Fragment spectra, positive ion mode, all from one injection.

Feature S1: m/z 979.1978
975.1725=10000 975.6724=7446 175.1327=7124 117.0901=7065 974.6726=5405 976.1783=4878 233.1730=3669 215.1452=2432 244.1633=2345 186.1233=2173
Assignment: Unassigned. Elutes at 10.0 min.

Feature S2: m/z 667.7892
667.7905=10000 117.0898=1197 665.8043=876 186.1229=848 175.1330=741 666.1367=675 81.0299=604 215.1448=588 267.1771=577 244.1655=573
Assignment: Reads as inorganic or metal-containing ion. A better scan would help confirm this. Elutes at 9.9 min.

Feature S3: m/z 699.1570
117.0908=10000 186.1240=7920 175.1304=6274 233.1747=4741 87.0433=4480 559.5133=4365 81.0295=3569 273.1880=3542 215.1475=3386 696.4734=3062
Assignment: By mass alone: 117.0908 C6H13O2+, 87.0433 C4H7O2+. Elutes at 10.5 min.

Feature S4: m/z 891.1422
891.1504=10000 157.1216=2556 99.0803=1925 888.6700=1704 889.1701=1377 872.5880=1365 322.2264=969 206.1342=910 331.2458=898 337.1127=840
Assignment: By mass alone: 157.1216 C9H17O2+, 99.0803 C6H11O+. Elutes at 10.1 min.

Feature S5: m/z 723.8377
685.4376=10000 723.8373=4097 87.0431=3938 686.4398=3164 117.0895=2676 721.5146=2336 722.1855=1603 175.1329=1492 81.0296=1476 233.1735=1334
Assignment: By mass alone: 87.0431 C4H7O2+. Elutes at 10.7 min.

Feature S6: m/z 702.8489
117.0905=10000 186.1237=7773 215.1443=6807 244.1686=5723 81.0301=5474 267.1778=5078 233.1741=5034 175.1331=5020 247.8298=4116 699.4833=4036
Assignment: By mass alone: 117.0905 C6H13O2+. Elutes at 10.5 min.

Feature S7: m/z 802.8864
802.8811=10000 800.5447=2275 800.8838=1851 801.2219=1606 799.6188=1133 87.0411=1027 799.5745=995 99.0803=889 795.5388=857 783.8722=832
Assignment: By mass alone: 99.0803 C6H11O+. Elutes at 10.2 min.

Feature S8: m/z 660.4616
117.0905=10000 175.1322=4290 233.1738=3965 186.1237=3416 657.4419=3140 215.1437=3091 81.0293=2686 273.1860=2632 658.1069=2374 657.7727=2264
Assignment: By mass alone: 117.0905 C6H13O2+. Elutes at 10.0 min.

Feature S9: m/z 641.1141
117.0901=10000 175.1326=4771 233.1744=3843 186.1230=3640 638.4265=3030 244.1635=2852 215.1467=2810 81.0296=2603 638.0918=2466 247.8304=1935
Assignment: Tentative composition C30H25O16+. A better scan would help confirm this. Some main peaks are unassigned, so the spectrum may be mixed. Elutes at 9.7 min.

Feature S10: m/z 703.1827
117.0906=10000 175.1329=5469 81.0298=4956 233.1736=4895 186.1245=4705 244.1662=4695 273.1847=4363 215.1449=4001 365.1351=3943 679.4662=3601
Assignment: By mass alone: 117.0906 C6H13O2+. Elutes at 10.5 min.

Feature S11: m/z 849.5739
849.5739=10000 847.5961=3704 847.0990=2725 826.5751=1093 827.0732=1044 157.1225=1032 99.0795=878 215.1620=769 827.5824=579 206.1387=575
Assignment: No confident match or formula. Elutes at 9.8 min.

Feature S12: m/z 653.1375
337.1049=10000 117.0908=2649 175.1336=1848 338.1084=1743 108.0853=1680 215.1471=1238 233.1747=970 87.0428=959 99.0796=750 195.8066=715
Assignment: By mass alone: 117.0908 C6H13O2+, 87.0428 C4H7O2+. Elutes at 10.0 min.

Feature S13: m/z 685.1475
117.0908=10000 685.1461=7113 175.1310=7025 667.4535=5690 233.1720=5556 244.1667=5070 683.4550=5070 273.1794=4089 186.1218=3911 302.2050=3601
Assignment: By mass alone: 117.0908 C6H13O2+. Elutes at 10.1 min.

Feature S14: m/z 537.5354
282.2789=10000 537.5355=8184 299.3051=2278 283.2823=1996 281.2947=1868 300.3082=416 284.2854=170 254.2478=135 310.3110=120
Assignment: Tentatively N-[2-(hexadecanoylamino)ethyl]hexadecanamide, CCCCCCCCCCCCCCCC(=O)NCCNC(=O)CCCCCCCCCCCCCCC or a related isomer (C34H68N2O2, [M+H]+). Class: Fatty Acyls. Elutes at 10.5 min.
Possible structures for C34H68N2O2 [M+H]+ (probability): N-[2-(hexadecanoylamino)ethyl]hexadecanamide, CCCCCCCCCCCCCCCC(=O)NCCNC(=O)CCCCCCCCCCCCCCC (0.68); not listed (0.32)
Peak assignments: 281.2947: C18H37N2+; 282.2789: C18H36NO+; 299.3051: C18H39N2O+; 537.5355: precursor

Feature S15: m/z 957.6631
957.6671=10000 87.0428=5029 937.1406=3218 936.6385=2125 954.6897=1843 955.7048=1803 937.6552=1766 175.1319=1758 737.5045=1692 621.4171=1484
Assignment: Neutral losses: HF to 937.6552. By mass alone: 87.0428 C4H7O2+. Elutes at 9.8 min.

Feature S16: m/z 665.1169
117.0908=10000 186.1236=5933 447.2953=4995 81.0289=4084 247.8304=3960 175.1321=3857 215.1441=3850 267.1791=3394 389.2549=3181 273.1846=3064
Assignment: By mass alone: 117.0908 C6H13O2+. Elutes at 10.1 min.

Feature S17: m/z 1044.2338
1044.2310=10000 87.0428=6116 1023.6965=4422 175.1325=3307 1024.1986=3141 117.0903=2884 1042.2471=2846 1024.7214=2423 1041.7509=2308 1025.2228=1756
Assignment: By mass alone: 117.0903 C6H13O2+, 87.0428 C4H7O2+. Elutes at 10.5 min.

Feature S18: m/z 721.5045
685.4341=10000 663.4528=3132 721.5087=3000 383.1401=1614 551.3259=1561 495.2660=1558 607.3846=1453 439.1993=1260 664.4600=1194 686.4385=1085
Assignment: Tentative composition C44H70N2O4P+. This ion alone may not settle the call. Elutes at 10.2 min.

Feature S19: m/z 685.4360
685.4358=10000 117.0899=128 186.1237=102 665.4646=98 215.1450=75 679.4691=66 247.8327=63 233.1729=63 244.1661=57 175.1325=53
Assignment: Tentative composition C42H63NaO4P+. This ion alone may not settle the call. Elutes at 10.3 min.

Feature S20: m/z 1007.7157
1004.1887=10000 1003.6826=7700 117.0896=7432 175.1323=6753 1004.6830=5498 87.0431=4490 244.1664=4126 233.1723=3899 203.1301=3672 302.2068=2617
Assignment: By mass alone: 87.0431 C4H7O2+. Elutes at 10.2 min.

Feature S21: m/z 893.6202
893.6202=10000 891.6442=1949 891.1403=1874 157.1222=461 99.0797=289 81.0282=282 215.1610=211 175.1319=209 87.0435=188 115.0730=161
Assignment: By mass alone: 157.1222 C9H17O2+, 87.0435 C4H7O2+. Elutes at 10.0 min.

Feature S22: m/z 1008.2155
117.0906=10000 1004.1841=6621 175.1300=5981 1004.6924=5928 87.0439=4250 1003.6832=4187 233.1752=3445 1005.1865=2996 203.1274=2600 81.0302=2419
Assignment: By mass alone: 117.0906 C6H13O2+, 87.0439 C4H7O2+. Elutes at 10.2 min.

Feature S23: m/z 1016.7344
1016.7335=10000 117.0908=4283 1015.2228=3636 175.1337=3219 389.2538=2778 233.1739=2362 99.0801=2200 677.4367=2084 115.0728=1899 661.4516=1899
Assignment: By mass alone: 117.0908 C6H13O2+, 99.0801 C6H11O+. Elutes at 10.1 min.

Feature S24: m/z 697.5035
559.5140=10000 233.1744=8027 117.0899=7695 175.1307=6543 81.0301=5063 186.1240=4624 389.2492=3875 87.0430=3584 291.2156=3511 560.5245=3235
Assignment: By mass alone: 87.0430 C4H7O2+. Elutes at 10.5 min.

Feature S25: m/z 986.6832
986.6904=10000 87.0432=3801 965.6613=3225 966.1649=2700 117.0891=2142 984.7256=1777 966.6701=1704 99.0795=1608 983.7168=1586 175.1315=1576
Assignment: Neutral losses: HF to 966.6701. By mass alone: 87.0432 C4H7O2+. Elutes at 10.1 min.

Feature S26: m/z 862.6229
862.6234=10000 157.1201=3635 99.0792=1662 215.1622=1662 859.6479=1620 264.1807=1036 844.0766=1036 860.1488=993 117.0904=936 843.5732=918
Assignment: By mass alone: 117.0904 C6H13O2+. Elutes at 9.9 min.

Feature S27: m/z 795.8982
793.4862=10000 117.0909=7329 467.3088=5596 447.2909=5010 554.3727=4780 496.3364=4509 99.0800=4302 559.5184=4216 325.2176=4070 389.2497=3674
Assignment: By mass alone: 117.0909 C6H13O2+, 99.0800 C6H11O+. Elutes at 10.5 min.

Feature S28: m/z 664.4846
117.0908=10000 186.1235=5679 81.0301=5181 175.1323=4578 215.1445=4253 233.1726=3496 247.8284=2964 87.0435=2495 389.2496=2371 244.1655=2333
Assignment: By mass alone: 117.0908 C6H13O2+, 87.0435 C4H7O2+. Elutes at 10.0 min.

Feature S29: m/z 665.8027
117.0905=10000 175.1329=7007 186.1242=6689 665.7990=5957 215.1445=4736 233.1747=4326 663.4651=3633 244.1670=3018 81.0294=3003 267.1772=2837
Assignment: Reads as inorganic or metal-containing ion. A better scan would help confirm this. Elutes at 9.9 min.

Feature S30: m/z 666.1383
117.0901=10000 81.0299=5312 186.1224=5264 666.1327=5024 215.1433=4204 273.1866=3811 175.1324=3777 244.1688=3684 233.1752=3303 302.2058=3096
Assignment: Reads as inorganic or metal-containing ion. A better scan would help confirm this. Elutes at 9.9 min.

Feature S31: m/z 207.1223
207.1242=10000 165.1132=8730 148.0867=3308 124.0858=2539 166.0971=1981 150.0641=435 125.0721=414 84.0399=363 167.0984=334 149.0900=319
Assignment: C10H15N4O+; most likely C10H14N4O as [M+H]+. No structure assigned. Elutes at 10.1 min.
Peak assignments: 124.0858: C6H10N3+ (C4H5NO lost); 148.0867: C8H10N3+ (C2H5NO lost); 165.1132: C8H13N4+ (C2H2O lost); 166.0971: C8H12N3O+ (C2H3N lost); 207.1242: precursor

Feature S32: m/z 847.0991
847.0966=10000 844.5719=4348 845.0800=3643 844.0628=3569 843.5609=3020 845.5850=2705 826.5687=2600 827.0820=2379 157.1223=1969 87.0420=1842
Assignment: By mass alone: 157.1223 C9H17O2+. Elutes at 9.8 min.

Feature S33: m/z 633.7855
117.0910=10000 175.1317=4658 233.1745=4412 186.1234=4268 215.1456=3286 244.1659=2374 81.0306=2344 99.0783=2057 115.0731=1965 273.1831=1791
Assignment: By mass alone: 117.0910 C6H13O2+. Elutes at 9.8 min.

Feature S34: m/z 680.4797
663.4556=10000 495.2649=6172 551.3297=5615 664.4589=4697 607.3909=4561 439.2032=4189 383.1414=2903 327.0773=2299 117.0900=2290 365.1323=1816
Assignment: Tentative composition C42H67NO4P+. Elutes at 10.3 min.

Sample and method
Organism or sample type: Homo sapiens
Instrument: maXis
Study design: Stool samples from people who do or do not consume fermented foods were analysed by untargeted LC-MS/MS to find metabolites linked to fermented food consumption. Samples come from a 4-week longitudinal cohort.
Material: feces
Project: Danone fermentation study
MassIVE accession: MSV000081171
